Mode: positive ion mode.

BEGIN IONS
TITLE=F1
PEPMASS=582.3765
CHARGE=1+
69.0689 20 C5H9+
71.0855 20 C5H11+
85.1002 24 C6H13+
88.0393 96 C3H6NO2+
89.0575 20
98.9831 17
106.0478 19
155.0094 31 C3H8O5P+
397.3692 100
398.3685 31
END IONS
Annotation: Tentative composition C28H57NO9P+. Class: Glycerophospholipids. This scan alone may not settle the call. Estimated probability 0.73. It comes off at 3.3 min.

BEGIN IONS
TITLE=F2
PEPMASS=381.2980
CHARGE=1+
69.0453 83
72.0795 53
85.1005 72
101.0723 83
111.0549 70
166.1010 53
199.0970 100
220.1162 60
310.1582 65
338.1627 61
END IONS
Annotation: Fragments with one fitting formula: 111.0549 C5H7N2O+, 85.1005 C6H13+, 69.0453 C3H5N2+. It comes off at 3.3 min.

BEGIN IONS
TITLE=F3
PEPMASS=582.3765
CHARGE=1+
88.0396 54 C3H6NO2+
95.0862 14 C7H11+
97.0979 12
106.0497 64 C3H8NO3+
133.0862 14 C6H13O3+
397.3670 58 C25H49O3+
398.3718 16
477.3316 33
564.3662 42 C28H55NO8P+ (loss of H2O)
582.3741 100 C28H57NO9P+ precursor
END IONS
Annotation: Probably LPS 22:0, C28H56NO9P, as [M+H]+. Estimated probability 0.79. It comes off at 3.4 min.

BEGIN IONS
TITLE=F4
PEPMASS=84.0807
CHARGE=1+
57.0524 29
68.0494 100 C4H6N+ (loss of CH4)
69.0096 8
END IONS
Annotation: C5H10N+; most likely C5H9N as [M+H]+. No structure assigned. Estimated probability 0.88. It comes off at 3.4 min.
Chance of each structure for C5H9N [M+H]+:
Pivalonitrile, CC(C)(C)C#N, p=0.24
other, p=0.76

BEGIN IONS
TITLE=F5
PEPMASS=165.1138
66.0336 100 C4H4N+ (loss of C4H9N3)
67.0298 16 C3H3N2+ (loss of C5H10N2)
68.0488 12 C4H6N+ (loss of C4H7N3)
80.0497 15 C5H6N+ (loss of C3H7N3)
83.0596 13 C4H7N2+ (loss of C4H6N2)
96.0679 11
107.0604 47 C6H7N2+ (loss of C2H6N2)
108.0634 10
123.0788 24 C6H9N3+•
124.0860 29 C6H10N3+ (loss of C2H3N)
END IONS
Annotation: C8H13N4+; most likely C8H12N4 as [M+H]+. No structure assigned. Estimated probability 0.85. It comes off at 3.5 min.

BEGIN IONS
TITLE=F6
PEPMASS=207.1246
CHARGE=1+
84.9593 16
124.0864 7 C6H10N3+ (loss of C4H5NO)
125.9857 9
148.0840 9
165.1137 100 C8H13N4+ (loss of C2H2O)
166.0972 46 C8H12N3O+ (loss of C2H3N)
166.1140 23
189.1122 8
190.1000 7
207.1250 60 C10H15N4O+ precursor
END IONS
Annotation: Tentative composition C10H15N4O+. This scan alone may not settle the call. Estimated probability 0.89. It comes off at 3.6 min.

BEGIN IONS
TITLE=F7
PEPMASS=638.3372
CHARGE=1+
223.0519 27 C11H12O3P+
271.2061 22 C19H27O+
279.1153 27 C15H20O3P+
335.1773 36 C19H28O3P+
453.1211 30 C21H27O7P2+
509.1844 100 C25H35O7P2+
510.1878 29
565.2465 28 C29H43O7P2+ (loss of C4H11N)
621.3096 29 C33H51O7P2+ (loss of NH3)
622.3110 24
END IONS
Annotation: Tentative composition C33H54NO7P2+. Estimated probability 0.58. It comes off at 3.6 min.
Chance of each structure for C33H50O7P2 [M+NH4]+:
CC(C)(C)c1ccc(OP2OCC3(CO2)COP(=O)(Oc2ccc(C(C)(C)C)cc2C(C)(C)C)OC3)c(C(C)(C)C)c1, p=0.12
other, p=0.88

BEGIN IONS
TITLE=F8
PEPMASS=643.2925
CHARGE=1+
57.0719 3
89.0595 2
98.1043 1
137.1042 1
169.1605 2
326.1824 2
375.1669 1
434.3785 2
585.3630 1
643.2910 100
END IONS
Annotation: The ion is C33H50NaO7P2+. Another ion of the same compound would help confirm this. It comes off at 3.6 min.

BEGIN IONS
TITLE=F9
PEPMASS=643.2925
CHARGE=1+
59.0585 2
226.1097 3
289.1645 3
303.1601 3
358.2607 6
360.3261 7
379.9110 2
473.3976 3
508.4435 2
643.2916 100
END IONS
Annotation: The ion is C33H50NaO7P2+. Another ion of the same compound would help confirm this. It comes off at 3.6 min.

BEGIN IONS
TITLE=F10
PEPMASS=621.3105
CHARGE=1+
57.0694 67 C4H9+
77.0390 23 C6H5+
187.0147 24 C7H8O4P+
205.0419 36
213.1644 23 C16H21+
215.1434 30 C15H19O+
453.1242 26 C21H27O7P2+
454.1212 27
510.1916 35 C25H36O7P2+•
621.3124 100 C33H51O7P2+ precursor
END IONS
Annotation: C33H51O7P2+; most likely C33H50O7P2 as [M+H]+. No structure assigned. This scan alone may not settle the call. Estimated probability 0.91. It comes off at 3.6 min.
Chance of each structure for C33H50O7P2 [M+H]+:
CC(C)(C)c1ccc(OP2OCC3(CO2)COP(=O)(Oc2ccc(C(C)(C)C)cc2C(C)(C)C)OC3)c(C(C)(C)C)c1, p=0.30
other, p=0.70

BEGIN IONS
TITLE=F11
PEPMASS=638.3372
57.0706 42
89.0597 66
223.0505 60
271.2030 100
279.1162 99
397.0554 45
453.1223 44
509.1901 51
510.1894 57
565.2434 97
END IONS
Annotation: The ion is C33H54NO7P2+. Another ion of the same compound would help confirm this. It comes off at 3.6 min.

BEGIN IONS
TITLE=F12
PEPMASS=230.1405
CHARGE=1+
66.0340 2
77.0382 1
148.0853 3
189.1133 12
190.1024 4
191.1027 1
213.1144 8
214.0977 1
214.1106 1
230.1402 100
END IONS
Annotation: Tentative composition C12H16N5+. It comes off at 3.7 min.

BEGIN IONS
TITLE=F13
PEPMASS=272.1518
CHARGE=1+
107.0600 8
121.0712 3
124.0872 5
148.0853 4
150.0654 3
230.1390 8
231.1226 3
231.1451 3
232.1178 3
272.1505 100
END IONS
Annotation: Fragments with one fitting formula: 107.0600 C6H7N2+. It comes off at 3.7 min.

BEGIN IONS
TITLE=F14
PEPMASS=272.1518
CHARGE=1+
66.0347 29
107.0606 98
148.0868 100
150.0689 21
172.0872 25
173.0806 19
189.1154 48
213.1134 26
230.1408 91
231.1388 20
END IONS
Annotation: Precursor loses C2H2O to 230.1408. Fragments with one fitting formula: 148.0868 C8H10N3+, 107.0606 C6H7N2+. It comes off at 3.7 min.

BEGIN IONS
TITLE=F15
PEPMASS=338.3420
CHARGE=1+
55.0535 29 C4H7+
57.0696 100 C4H9+
69.0699 67 C5H9+
71.0853 34 C5H11+
83.0857 51 C6H11+
95.0858 25 C7H11+
97.0636 17
107.0853 25 C8H11+
296.1498 94
297.1538 23
END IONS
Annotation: The ion is C22H44NO+. This scan alone may not settle the call. Estimated probability 0.97. It comes off at 3.7 min.

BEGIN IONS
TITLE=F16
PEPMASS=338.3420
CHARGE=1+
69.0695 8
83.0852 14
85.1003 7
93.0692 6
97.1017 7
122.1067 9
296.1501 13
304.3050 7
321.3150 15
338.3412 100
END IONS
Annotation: The ion is C22H44NO+. It comes off at 3.7 min.

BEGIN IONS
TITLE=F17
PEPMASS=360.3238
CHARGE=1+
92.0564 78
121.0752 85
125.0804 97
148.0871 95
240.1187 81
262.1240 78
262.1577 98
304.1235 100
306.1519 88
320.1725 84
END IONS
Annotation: The ion is C22H43NNaO+. Another ion of the same compound would help confirm this. Some main peaks are unassigned, so the spectrum may be mixed. It comes off at 3.7 min.

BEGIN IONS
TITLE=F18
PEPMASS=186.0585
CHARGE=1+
93.0572 5 C6H7N+•
106.0647 10 C7H8N+ (loss of CH4O2S)
144.9586 1
150.0368 1 C8H8NS+ (loss of 2 H2O)
152.9957 1
168.0488 4
169.0506 1
170.0552 1
172.0864 2
186.0583 100 C8H12NO2S+ precursor
END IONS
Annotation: C8H12NO2S+; most likely C8H11NO2S as [M+H]+. No structure assigned. Class: Pyridines and derivatives. This scan alone may not settle the call. Estimated probability 0.93. It comes off at 3.8 min.

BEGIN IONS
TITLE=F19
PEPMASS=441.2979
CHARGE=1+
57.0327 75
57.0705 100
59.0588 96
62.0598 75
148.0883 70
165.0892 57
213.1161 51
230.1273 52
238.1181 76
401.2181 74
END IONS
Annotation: [M+Na]+ of C26H42O4; a weak lead is Diisononyl phthalate, CC(C)CCCCCCOC(=O)c1ccccc1C(=O)OCCCCCCC(C)C or something close to it. Some main peaks are unassigned, so the spectrum may be mixed. It comes off at 3.8 min.

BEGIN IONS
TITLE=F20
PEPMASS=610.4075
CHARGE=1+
60.0437 9 C2H6NO+
81.0704 9 C6H9+
106.0498 73 C3H8NO3+
425.3979 73 C27H53O3+
426.3994 34
427.4046 13
505.3647 17 C27H54O6P+
592.3956 34 C30H59NO8P+ (loss of H2O)
593.4003 17
610.4078 100 C30H61NO9P+ precursor
END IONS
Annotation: A weak lead: LPS 24:0, C30H60NO9P, [M+H]+. This scan alone may not settle the call. Estimated probability 0.62. It comes off at 3.9 min.

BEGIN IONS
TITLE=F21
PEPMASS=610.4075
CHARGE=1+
60.0438 13 C2H6NO+
71.0854 15 C5H11+
88.0392 38 C3H6NO2+
98.9832 22 H4O4P+
106.0501 38 C3H8NO3+
155.0110 26 C3H8O5P+
173.0190 15
425.3978 100 C27H53O3+
426.4019 44
438.3903 12
END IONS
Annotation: A weak lead: LPS 24:0, C30H60NO9P, [M+H]+. Estimated probability 0.64. It comes off at 3.9 min.

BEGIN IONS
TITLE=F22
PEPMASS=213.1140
106.0643 35 C7H8N+
132.0689 15 C8H8N2+•
145.0808 10
150.0381 11
172.0870 22 C10H10N3+ (loss of C2H3N)
173.0939 24 C10H11N3+•
186.1012 12
196.0985 10
198.0901 31 C11H10N4+•
213.1142 100 C12H13N4+ precursor
END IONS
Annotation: Tentative composition C12H13N4+. Estimated probability 0.55. It comes off at 3.9 min.

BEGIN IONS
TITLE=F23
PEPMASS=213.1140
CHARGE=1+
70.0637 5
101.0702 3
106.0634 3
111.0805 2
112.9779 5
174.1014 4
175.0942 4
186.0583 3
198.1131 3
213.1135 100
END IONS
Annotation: Fragments with one fitting formula: 111.0805 C7H11O+. It comes off at 3.9 min.

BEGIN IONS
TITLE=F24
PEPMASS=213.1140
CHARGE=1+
80.0485 10 C5H6N+
93.0571 37 C6H7N+•
106.0645 45 C7H8N+
133.0744 16
145.0745 14
173.0918 11
174.1004 18
175.0962 11
198.0914 13
213.1136 100 C12H13N4+ precursor
END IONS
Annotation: Tentative composition C12H13N4+. Another ion of the same compound would help confirm this. Estimated probability 0.50. It comes off at 3.9 min.

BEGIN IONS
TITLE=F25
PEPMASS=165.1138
53.0383 8 C4H5+
66.0336 100 C4H4N+ (loss of C4H9N3)
67.0299 19 C3H3N2+ (loss of C5H10N2)
80.0494 10 C5H6N+ (loss of C3H7N3)
83.0600 20 C4H7N2+ (loss of C4H6N2)
107.0599 61 C6H7N2+ (loss of C2H6N2)
123.0780 16 C6H9N3+•
123.0898 9
124.0858 23
148.0861 8 C8H10N3+ (loss of NH3)
END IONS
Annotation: C8H13N4+; most likely C8H12N4 as [M+H]+. No structure assigned. Estimated probability 0.85. It comes off at 4.0 min.
Chance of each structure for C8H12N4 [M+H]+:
N-[(E)-ethylideneamino]-4,6-dimethylpyrimidin-2-amine, CC=NNc1nc(C)cc(C)n1, p=0.05
N-[(Z)-ethylideneamino]-2,6-dimethylpyrimidin-4-amine, CC=NNc1cc(C)nc(C)n1, p=0.04
N'-(4,6-dimethylpyrimidin-2-yl)ethanimidamide, CC(N)=Nc1nc(C)cc(C)n1, p=0.03
other, p=0.88

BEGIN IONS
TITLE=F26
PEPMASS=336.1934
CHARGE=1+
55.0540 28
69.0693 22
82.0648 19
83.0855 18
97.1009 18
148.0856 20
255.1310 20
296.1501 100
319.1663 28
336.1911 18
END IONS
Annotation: Precursor loses NH3 to 319.1663. Fragments with one fitting formula: 97.1009 C7H13+, 83.0855 C6H11+, 82.0648 C5H8N+, 69.0693 C5H9+, 55.0540 C4H7+. It comes off at 4.0 min.

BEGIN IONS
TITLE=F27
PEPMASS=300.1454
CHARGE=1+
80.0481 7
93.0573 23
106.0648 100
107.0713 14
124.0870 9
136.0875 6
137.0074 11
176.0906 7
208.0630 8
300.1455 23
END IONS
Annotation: Tentative formulas, best first: C15H18N5O2+ (score 0.79, explains 56%); C14H22NO6+ (score 0.21, explains 35%). If right, neutral C15H17N5O2, [M+H]+. Assuming C15H18N5O2+: peaks explained: 136.0875 C7H10N3+, 124.0870 C6H10N3+, 106.0648 C7H8N+. It comes off at 4.0 min.

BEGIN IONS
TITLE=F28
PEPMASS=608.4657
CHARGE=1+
86.0952 2
104.1067 14 C5H14NO+
106.0491 3 C3H8NO3+
155.0096 1 C3H8O5P+
184.0753 7 C12H10NO+
425.4015 4 C30H51N+•
505.3658 2 C27H54O6P+
590.4493 2
592.3957 3
608.4645 100 C32H67NO7P+ precursor
END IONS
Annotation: Probably LPC 24:0, C32H66NO7P, as [M+H]+. Estimated probability 0.75. It comes off at 4.1 min.

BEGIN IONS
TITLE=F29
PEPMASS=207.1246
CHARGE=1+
59.0600 6 C2H7N2+
89.0599 7
124.0867 13 C6H10N3+ (loss of C4H5NO)
125.9850 8
148.0860 12 C8H10N3+ (loss of C2H5NO)
165.1136 100 C8H13N4+ (loss of C2H2O)
166.0974 21 C8H12N3O+ (loss of C2H3N)
166.1151 19
190.1003 12
207.1247 44 C10H15N4O+ precursor
END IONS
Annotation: C10H15N4O+; most likely C10H14N4O as [M+H]+. No structure assigned. Estimated probability 0.82. It comes off at 4.1 min.

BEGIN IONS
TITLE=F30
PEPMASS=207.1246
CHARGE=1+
83.0603 40 C4H7N2+
84.9596 32
107.0601 38 C6H7N2+
108.0646 12
123.0781 12 C6H9N3+•
124.0868 100 C6H10N3+ (loss of C4H5NO)
125.0890 14
148.0857 35
149.0872 15
165.1137 23 C8H13N4+ (loss of C2H2O)
END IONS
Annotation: C10H15N4O+; most likely C10H14N4O as [M+H]+. No structure assigned. This scan alone may not settle the call. Estimated probability 0.80. It comes off at 4.1 min.

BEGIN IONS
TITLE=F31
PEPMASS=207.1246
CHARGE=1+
124.0872 12 C6H10N3+ (loss of C4H5NO)
125.9866 8
148.0864 8 C8H10N3+ (loss of C2H5NO)
149.0699 8 C8H9N2O+ (loss of C2H6N2)
150.0674 8
165.1134 100 C8H13N4+ (loss of C2H2O)
166.0976 23 C8H12N3O+ (loss of C2H3N)
166.1165 11
190.0969 12 C10H12N3O+ (loss of NH3)
207.1245 73 C10H15N4O+ precursor
END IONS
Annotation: C10H15N4O+; most likely C10H14N4O as [M+H]+. No structure assigned. Estimated probability 0.83. It comes off at 4.1 min.

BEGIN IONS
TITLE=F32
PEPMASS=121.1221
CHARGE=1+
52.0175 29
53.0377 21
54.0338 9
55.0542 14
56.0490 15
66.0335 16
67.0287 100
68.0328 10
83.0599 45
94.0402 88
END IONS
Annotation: No confident match or formula. It comes off at 4.1 min.

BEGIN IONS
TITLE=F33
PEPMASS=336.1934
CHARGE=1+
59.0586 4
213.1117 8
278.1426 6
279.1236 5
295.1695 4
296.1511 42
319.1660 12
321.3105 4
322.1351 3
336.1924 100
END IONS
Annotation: Precursor loses NH3 to 319.1660. It comes off at 4.1 min.

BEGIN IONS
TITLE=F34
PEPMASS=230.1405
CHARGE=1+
124.0868 3 C6H10N3+
125.0881 2
148.0873 3 C8H10N3+ (loss of C4H6N2)
172.0819 1
189.1131 16 C10H13N4+ (loss of C2H3N)
190.1107 2
213.1138 7 C12H13N4+ (loss of NH3)
214.1119 3
215.0931 2
230.1404 100 C12H16N5+ precursor
END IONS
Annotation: The ion is C12H16N5+. This scan alone may not settle the call. Estimated probability 0.97. It comes off at 4.2 min.

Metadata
Organism: Mus musculus
Sample: method: lipidomics CSH positive MS/MS; material: gastric corpus isolated glands
Dataset: Metabolomics Workbench ST000354 - GNPS - Metabolite comparison of mouse gastric tissue and glands
